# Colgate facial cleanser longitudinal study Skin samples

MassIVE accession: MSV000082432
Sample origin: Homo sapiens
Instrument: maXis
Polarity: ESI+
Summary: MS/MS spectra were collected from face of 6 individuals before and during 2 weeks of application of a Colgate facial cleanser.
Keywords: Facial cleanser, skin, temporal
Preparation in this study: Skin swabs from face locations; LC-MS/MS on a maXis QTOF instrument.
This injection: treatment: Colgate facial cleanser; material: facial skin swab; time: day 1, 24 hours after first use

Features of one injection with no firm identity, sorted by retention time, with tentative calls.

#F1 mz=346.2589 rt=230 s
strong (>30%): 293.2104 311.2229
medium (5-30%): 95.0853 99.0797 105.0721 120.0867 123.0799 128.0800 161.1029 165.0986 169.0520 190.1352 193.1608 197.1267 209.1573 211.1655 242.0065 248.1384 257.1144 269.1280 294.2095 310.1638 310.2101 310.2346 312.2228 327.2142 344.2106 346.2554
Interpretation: Ion formula probably C18H36NO5+. (p = 0.60)

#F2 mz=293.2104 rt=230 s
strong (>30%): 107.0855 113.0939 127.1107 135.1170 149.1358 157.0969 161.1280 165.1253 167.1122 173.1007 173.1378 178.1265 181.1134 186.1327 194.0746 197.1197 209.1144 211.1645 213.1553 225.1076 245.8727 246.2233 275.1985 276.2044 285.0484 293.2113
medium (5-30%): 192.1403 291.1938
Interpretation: Main product ions: 275.1985 C18H27O2+, 135.1170 C10H15+, 127.1107 C8H15O+, 107.0855 C8H11+. Ion formula probably C18H29O3+. Much of the strong signal is not assigned to this ion.

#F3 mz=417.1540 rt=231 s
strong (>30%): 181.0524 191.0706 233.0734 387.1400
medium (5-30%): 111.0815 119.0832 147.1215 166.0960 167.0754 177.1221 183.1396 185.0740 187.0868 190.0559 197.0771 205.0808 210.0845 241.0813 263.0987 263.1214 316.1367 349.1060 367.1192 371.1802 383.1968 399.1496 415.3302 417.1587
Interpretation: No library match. Formula: undetermined. Small ions: 111.0815 C7H11O+.

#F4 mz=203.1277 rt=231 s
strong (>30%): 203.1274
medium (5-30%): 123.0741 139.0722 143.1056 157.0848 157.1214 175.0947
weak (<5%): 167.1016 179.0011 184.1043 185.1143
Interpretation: Assigned ions: 157.1214 C9H17O2+, 157.0848 C8H13O3+, 143.1056 C8H15O2+. Likely formula C10H18O4 ([M+H]+, ion C10H19O4+).

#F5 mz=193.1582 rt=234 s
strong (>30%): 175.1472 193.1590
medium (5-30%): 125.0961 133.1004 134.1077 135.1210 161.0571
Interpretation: Fragment formulas: 175.1472 C13H19+, 133.1004 C10H13+. Likely formula C13H20O ([M+H]+, ion C13H21O+). (p = 0.76).
Chance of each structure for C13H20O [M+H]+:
  1-(3-methyl-6-prop-1-en-2-ylcyclohex-2-en-1-yl)propan-2-one, C=C(C)C1CCC(C)=CC1CC(C)=O: 0.08
  CC(=O)CCC1=C(C)C=CCC1(C)C: 0.08
  not listed: 0.84

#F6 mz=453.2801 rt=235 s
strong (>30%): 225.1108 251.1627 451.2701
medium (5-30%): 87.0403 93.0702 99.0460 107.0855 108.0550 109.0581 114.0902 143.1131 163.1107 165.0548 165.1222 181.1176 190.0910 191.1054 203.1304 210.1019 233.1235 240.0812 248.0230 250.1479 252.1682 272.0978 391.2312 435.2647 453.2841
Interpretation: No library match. Formula: undetermined. Small ions: 165.1222 C6H17N2O3+, 107.0855 C8H11+, 93.0702 C7H9+.

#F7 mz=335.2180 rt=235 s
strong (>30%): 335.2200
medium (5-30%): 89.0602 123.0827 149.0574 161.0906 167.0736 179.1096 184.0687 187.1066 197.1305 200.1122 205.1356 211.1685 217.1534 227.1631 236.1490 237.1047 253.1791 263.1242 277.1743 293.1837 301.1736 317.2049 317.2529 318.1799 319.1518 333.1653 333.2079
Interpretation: Ion formula probably C20H31O4+. A better scan would help confirm this.

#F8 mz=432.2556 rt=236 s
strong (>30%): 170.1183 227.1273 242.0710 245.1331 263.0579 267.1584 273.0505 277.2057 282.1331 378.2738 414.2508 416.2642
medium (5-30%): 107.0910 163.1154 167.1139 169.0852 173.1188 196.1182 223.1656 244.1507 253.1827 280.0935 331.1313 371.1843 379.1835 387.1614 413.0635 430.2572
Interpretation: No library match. Formula: undetermined. Small ions: 170.1183 C9H16NO2+.
